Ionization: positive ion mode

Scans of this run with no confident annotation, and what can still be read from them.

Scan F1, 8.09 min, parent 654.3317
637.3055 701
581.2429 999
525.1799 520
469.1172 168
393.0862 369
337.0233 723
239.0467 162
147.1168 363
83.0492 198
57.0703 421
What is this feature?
[M+NH4]+ of C33H50O8P2; best candidate, uncertain: CC(C)(C)c1ccc(OP2(=O)OCC3(CO2)COP(=O)(Oc2ccc(C(C)(C)C)cc2C(C)(C)C)OC3)c(C(C)(C)C)c1.
Fragment ions: 57.0703 C4H9+; 83.0492 C5H7O+; 147.1168 C11H15+; 239.0467 C11H12O4P+; 337.0233 C11H15O8P2+; 393.0862 C15H23O8P2+; 469.1172 C21H27O8P2+; 525.1799 C25H35O8P2+; 581.2429 C29H43O8P2+; 637.3055 C33H51O8P2+
Candidates for C33H50O8P2 [M+NH4]+, with the chance of each: CC(C)(C)c1ccc(OP2(=O)OCC3(CO2)COP(=O)(Oc2ccc(C(C)(C)C)cc2C(C)(C)C)OC3)c(C(C)(C)C)c1 (64%); other (36%)

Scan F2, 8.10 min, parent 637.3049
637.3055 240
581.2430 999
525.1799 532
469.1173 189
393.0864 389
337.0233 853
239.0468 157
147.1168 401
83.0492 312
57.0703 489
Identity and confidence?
Ion formula probably C33H51O8P2+.
Fragment ions: 57.0703 C4H9+; 83.0492 C5H7O+; 147.1168 C11H15+; 239.0468 C11H12O4P+; 337.0233 C11H15O8P2+; 393.0864 C15H23O8P2+; 469.1173 C21H27O8P2+; 525.1799 C25H35O8P2+; 581.2430 C29H43O8P2+; 637.3055 C33H51O8P2+ precursor

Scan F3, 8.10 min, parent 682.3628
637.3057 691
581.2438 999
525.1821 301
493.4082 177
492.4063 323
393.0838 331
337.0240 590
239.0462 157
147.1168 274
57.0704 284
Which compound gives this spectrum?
Mass differences fit C2H7N to 637.3057. Fragments with one fitting formula: 147.1168 C11H15+, 57.0704 C4H9+.

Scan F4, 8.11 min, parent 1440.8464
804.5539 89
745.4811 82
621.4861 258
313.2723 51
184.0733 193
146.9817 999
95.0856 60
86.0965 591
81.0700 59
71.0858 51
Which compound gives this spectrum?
Fragments with one fitting formula: 95.0856 C7H11+, 86.0965 C5H12N+, 81.0700 C6H9+, 71.0858 C5H11+.

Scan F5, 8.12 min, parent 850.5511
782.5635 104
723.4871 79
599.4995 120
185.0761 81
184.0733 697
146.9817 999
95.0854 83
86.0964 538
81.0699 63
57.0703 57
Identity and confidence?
Fragments with one fitting formula: 95.0854 C7H11+, 86.0964 C5H12N+, 81.0699 C6H9+, 57.0703 C4H9+.

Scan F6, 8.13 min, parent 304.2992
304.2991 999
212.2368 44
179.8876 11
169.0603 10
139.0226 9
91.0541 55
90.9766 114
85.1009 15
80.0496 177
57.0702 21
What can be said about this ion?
Likely Cetylpyridinium, CCCCCCCCCCCCCCCC[n+]1ccccc1 or a close isomer (C21H38N, [M]+).
Fragment ions: 57.0702 C4H9+; 80.0496 C5H6N+; 85.1009 C6H13+; 91.0541 C7H7+; 212.2368 C14H30N+; 304.2991 C21H38N+ precursor
Candidates for C21H38N [M]+, with the chance of each: Cetylpyridinium, CCCCCCCCCCCCCCCC[n+]1ccccc1 (90%); other (10%)

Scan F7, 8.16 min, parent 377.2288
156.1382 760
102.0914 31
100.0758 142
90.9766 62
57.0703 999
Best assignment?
Tentative formulas, best first: C17H33N2O7+ (77% of fragment height). Fragments with one fitting formula: 156.1382 C9H18NO+, 100.0758 C5H10NO+, 57.0703 C4H9+.

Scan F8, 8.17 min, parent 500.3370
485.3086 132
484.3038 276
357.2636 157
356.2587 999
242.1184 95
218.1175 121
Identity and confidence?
Tentative formulas, best first: C30H46NO5+ (79% of fragment height). Assuming C30H46NO5+: peaks explained: 484.3038 C29H42NO5+, 356.2587 C23H34NO2+, 242.1184 C15H16NO2+, 218.1175 C13H16NO2+.

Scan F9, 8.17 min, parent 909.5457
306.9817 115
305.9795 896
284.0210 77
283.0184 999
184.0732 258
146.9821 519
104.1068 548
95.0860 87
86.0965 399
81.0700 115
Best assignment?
Fragments with one fitting formula: 104.1068 C5H14NO+, 95.0860 C7H11+, 86.0965 C5H12N+, 81.0700 C6H9+. Often a marker: 104.1068 (choline); isomers are possible.

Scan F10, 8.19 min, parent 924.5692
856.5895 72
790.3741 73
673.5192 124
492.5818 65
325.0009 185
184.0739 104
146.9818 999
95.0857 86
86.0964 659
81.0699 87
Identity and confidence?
Fragments with one fitting formula: 95.0857 C7H11+, 86.0964 C5H12N+, 81.0699 C6H9+.

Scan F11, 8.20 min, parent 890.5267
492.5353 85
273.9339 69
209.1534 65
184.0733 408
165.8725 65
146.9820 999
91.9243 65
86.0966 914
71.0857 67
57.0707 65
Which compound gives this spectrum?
Fragments with one fitting formula: 86.0966 C5H12N+, 71.0857 C5H11+, 57.0707 C4H9+.

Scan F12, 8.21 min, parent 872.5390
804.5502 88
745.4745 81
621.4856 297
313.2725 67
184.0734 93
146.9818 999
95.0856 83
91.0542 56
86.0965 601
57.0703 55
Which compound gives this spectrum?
Ion formula probably C47H80NNaO10P+. This ion alone may not settle the call.
Fragment ions: 57.0703 C4H9+; 86.0965 C5H12N+; 91.0542 C7H7+; 95.0856 C7H11+; 146.9818 C2H5NaO4P+; 313.2725 C19H37O3+

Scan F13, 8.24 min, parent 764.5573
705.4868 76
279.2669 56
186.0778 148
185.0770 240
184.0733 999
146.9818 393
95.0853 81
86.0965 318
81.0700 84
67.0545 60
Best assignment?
Ion formula probably C42H80NNaO7P+. Likely class: Glycerophospholipids.
Fragment ions: 67.0545 C5H7+; 81.0700 C6H9+; 86.0965 C5H12N+; 95.0853 C7H11+; 146.9818 C2H5NaO4P+

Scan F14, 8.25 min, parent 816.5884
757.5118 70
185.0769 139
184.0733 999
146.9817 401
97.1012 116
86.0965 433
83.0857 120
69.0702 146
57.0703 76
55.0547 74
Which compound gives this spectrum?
Ion formula probably C48H83NO7P+. This ion alone may not settle the call.
Fragment ions: 55.0547 C4H7+; 57.0703 C4H9+; 69.0702 C5H9+; 83.0857 C6H11+; 86.0965 C5H12N+; 97.1012 C7H13+; 184.0733 C5H15NO4P+

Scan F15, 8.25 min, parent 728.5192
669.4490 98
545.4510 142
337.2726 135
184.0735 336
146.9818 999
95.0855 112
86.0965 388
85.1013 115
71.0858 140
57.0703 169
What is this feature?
Ion formula probably C38H76NNaO8P+.
Fragment ions: 57.0703 C4H9+; 71.0858 C5H11+; 85.1013 C6H13+; 86.0965 C5H12N+; 95.0855 C7H11+; 146.9818 C2H5NaO4P+; 669.4490 C35H67NaO8P+

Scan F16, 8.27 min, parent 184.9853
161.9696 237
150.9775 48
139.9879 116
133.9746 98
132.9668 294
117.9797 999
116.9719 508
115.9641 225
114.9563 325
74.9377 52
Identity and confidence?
Likely inorganic or metal-containing ion.

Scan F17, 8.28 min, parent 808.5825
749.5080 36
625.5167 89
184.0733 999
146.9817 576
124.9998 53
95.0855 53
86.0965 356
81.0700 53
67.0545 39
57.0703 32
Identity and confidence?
Ion formula probably C44H84NNaO8P+.
Fragment ions: 81.0700 C6H9+; 86.0965 C5H12N+; 95.0855 C7H11+; 146.9817 C2H5NaO4P+

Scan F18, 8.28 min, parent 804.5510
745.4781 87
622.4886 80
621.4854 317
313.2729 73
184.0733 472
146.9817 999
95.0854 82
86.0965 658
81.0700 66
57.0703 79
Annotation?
Ion C44H80NNaO8P+, likely [M+Na]+ of C44H80NO8P; structure open.
Fragment ions: 57.0703 C4H9+; 81.0700 C6H9+; 86.0965 C5H12N+; 95.0854 C7H11+; 146.9817 C2H5NaO4P+; 313.2729 C19H37O3+; 745.4781 C41H71NaO8P+

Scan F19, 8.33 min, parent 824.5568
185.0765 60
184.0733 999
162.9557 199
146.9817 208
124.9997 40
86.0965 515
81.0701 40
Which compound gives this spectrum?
Ion formula probably C47H80NNaO7P+. This ion alone may not settle the call.
Fragment ions: 81.0701 C6H9+; 86.0965 C5H12N+; 146.9817 C2H5NaO4P+

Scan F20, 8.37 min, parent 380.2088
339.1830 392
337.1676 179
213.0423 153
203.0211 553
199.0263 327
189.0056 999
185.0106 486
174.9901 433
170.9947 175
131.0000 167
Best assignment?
Likely metal adduct ion.

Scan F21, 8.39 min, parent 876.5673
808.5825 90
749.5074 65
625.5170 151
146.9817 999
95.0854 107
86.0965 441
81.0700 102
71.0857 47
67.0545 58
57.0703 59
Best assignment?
Fragments with one fitting formula: 95.0854 C7H11+, 86.0965 C5H12N+, 81.0700 C6H9+, 67.0545 C5H7+, 57.0703 C4H9+.

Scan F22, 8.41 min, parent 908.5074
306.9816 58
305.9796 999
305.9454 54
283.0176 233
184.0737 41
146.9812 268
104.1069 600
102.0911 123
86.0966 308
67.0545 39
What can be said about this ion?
Fragments with one fitting formula: 104.1069 C5H14NO+, 86.0966 C5H12N+. Often a marker: 104.1069 (choline); isomers are possible.

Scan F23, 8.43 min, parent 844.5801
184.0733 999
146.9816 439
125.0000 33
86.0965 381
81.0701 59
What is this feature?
Ion formula probably C47H84NNaO8P+. This ion alone may not settle the call.
Fragment ions: 81.0701 C6H9+; 86.0965 C5H12N+; 146.9816 C2H5NaO4P+

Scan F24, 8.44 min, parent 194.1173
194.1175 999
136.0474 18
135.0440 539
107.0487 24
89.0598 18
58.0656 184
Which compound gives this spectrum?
[M]+ of C11H16NO2; best candidate, uncertain: (4-carboxyphenyl)methyl-trimethylazanium, C[N+](C)(C)Cc1ccc(C(=O)O)cc1.
Fragment ions: 58.0656 C3H8N+; 107.0487 C7H7O+; 135.0440 C8H7O2+; 194.1175 C11H16NO2+ precursor
Candidates for C11H16NO2 [M]+, with the chance of each: (4-carboxyphenyl)methyl-trimethylazanium, C[N+](C)(C)Cc1ccc(C(=O)O)cc1 (58%); (3-carboxyphenyl)methyl-trimethylazanium, C[N+](C)(C)Cc1cccc(C(=O)O)c1 (6%); other (36%)

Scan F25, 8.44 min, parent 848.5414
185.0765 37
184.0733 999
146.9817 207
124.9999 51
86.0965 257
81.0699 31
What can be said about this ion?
Ion formula probably C45H80NNaO10P+. This ion alone may not settle the call.
Fragment ions: 86.0965 C5H12N+; 146.9817 C2H5NaO4P+

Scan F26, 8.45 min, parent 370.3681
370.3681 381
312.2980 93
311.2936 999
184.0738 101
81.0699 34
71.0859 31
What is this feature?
Likely Choline stearate, CCCCCCCCCCCCCCCCCC(=O)OCC[N+](C)(C)C or a close isomer (C23H48NO2, [M]+).
Fragment ions: 311.2936 C20H39O2+; 370.3681 C23H48NO2+ precursor
Candidates for C23H48NO2 [M]+, with the chance of each: Choline stearate, CCCCCCCCCCCCCCCCCC(=O)OCC[N+](C)(C)C (78%); other (22%)

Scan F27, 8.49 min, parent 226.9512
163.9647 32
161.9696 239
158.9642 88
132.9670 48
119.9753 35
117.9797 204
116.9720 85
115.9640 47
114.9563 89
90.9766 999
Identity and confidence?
Likely inorganic or metal-containing ion.

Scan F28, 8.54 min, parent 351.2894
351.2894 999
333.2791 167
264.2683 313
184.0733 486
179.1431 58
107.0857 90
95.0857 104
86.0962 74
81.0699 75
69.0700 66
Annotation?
Mass differences fit H2O to 333.2791. Fragments with one fitting formula: 107.0857 C8H11+, 95.0857 C7H11+, 86.0962 C5H12N+, 81.0699 C6H9+, 69.0700 C5H9+.

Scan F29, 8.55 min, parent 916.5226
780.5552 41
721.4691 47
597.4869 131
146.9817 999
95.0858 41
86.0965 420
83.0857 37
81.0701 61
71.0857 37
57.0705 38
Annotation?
Fragments with one fitting formula: 86.0965 C5H12N+, 81.0701 C6H9+. Often a marker: 86.0965 (leucine or isoleucine immonium); isomers are possible.

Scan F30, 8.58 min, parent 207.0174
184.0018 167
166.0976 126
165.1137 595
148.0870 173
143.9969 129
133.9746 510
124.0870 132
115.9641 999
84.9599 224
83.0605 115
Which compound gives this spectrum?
Fragments with one fitting formula: 83.0605 C4H7N2+.

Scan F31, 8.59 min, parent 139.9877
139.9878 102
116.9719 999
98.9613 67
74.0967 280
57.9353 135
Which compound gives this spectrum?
Likely inorganic or metal-containing ion. This scan alone may not settle the call.

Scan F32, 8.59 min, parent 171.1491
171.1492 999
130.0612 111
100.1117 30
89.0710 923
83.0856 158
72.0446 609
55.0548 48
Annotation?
Ion C9H19N2O+, likely [M+H]+ of C9H18N2O; structure open.
Fragment ions: 55.0548 C4H7+; 72.0446 C3H6NO+; 83.0856 C6H11+; 89.0710 C3H9N2O+; 171.1492 C9H19N2O+ precursor
Candidates for C9H18N2O [M+H]+, with the chance of each: 3-Cyclohexyl-1,1-dimethylurea, CN(C)C(=O)NC1CCCCC1 (28%); other (72%)

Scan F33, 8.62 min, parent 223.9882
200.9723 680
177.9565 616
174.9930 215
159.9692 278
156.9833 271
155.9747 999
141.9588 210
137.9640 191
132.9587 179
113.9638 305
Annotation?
Likely inorganic or metal-containing ion.

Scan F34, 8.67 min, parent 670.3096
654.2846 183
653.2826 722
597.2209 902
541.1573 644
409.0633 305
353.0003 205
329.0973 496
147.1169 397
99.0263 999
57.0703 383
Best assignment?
Mass differences fit NH3 to 653.2826. Fragments with one fitting formula: 147.1169 C11H15+, 57.0703 C4H9+.
